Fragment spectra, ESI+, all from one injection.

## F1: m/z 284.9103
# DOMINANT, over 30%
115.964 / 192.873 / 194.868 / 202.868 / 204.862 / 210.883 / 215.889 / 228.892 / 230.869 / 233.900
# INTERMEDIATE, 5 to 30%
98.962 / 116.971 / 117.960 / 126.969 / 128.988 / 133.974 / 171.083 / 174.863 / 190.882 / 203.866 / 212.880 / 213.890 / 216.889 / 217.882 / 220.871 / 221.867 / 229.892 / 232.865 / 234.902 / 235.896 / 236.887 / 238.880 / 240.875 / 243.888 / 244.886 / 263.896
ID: Likely inorganic or metal-containing ion. This scan alone may not settle the call. RT = 11.2 min

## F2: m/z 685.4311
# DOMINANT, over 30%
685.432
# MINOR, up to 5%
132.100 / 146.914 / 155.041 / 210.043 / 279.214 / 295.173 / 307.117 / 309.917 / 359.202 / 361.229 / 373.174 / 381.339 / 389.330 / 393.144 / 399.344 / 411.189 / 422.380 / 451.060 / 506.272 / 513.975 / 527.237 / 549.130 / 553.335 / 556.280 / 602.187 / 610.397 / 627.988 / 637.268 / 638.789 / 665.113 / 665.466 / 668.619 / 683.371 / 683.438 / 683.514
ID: Best ion formula, uncertain: C42H63NaO4P+. This ion alone may not settle the call. RT = 11.5 min

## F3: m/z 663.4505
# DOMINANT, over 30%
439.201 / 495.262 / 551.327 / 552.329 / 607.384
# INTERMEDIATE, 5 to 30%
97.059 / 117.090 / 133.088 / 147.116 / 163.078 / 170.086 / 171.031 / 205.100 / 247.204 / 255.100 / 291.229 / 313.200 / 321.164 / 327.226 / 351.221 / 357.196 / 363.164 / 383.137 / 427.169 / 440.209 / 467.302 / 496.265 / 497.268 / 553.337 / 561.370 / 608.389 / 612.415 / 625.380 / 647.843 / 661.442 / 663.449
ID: Likely Tris(2,4-di-tert-butylphenyl)phosphate, CC(C)(C)c1ccc(OP(=O)(Oc2ccc(C(C)(C)C)cc2C(C)(C)C)Oc2ccc(C(C)(C)C)cc2C(C)(C)C)c(C(C)(C)C)c1 (C42H63O4P, [M+H]+). RT = 11.5 min.
Possible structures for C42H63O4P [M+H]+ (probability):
  Tris(2,4-di-tert-butylphenyl)phosphate, CC(C)(C)c1ccc(OP(=O)(Oc2ccc(C(C)(C)C)cc2C(C)(C)C)Oc2ccc(C(C)(C)C)cc2C(C)(C)C)c(C(C)(C)C)c1: 0.79
  not listed: 0.21
Fragment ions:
  147.116 C11H15+
  247.204 C17H27O+
  383.137 C22H24O4P+
  439.201 C26H32O4P+
  495.262 C30H40O4P+
  551.327 C34H48O4P+

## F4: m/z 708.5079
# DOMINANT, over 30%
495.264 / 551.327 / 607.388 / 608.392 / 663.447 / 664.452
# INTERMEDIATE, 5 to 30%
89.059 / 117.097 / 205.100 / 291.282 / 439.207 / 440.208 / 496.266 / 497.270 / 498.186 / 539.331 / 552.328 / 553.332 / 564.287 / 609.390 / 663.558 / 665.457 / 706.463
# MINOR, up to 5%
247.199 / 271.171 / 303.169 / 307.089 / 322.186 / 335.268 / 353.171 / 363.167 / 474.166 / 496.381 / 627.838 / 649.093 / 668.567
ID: Neutral losses: C2H7N to 663.447. Low-mass fragments fit 89.059 C4H9O2+. No confident formula. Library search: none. RT = 11.6 min

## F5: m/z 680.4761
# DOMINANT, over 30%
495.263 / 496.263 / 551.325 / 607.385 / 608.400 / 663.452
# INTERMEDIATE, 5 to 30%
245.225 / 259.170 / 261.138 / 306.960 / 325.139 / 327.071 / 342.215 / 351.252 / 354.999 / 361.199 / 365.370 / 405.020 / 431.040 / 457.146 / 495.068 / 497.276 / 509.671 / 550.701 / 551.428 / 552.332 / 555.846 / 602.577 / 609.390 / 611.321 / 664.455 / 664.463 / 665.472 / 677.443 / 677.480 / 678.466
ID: Best ion formula, uncertain: C42H67NO4P+. This scan alone may not settle the call. RT = 11.6 min.
Fragment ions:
  245.225 C18H29+
  361.199 C28H25+
  495.263 C30H40O4P+
  496.263 C29H39NO4P+
  551.325 C34H48O4P+
  607.385 C38H56O4P+ (C4H11N lost)
  663.452 C42H64O4P+ (NH3 lost)

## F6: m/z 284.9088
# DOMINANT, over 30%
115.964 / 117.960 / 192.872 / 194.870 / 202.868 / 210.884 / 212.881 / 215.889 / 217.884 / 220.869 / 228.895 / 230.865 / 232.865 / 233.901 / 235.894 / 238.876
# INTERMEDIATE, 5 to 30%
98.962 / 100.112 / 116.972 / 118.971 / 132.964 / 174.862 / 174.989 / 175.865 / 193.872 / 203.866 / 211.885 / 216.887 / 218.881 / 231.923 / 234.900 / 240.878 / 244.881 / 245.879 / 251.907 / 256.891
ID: Likely inorganic or metal-containing ion. RT = 11.8 min

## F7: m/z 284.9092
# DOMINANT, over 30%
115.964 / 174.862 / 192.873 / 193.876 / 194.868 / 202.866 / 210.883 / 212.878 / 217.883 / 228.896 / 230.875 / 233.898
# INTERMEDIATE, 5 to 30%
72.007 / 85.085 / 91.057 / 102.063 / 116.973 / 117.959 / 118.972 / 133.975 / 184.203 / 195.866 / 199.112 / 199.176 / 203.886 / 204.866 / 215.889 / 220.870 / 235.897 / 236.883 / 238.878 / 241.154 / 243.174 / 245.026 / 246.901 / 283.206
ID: Likely inorganic or metal-containing ion. This scan alone may not settle the call. RT = 12.4 min

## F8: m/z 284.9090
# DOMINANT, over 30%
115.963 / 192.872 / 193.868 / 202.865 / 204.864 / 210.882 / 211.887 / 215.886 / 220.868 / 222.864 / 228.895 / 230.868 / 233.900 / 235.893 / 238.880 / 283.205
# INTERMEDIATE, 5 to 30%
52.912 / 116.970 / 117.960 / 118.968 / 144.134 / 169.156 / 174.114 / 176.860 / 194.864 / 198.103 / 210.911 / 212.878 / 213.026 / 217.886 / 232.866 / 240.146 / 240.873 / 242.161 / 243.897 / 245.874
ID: Likely inorganic or metal-containing ion. RT = 12.9 min

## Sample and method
Source given for the study: environmental samples
Mass spectrometer: maXis
Preparation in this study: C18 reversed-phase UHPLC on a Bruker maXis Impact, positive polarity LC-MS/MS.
Material: bacterial isolate
Setting: cave
Project: Cave Bacteria Metabolic Profiling
Repository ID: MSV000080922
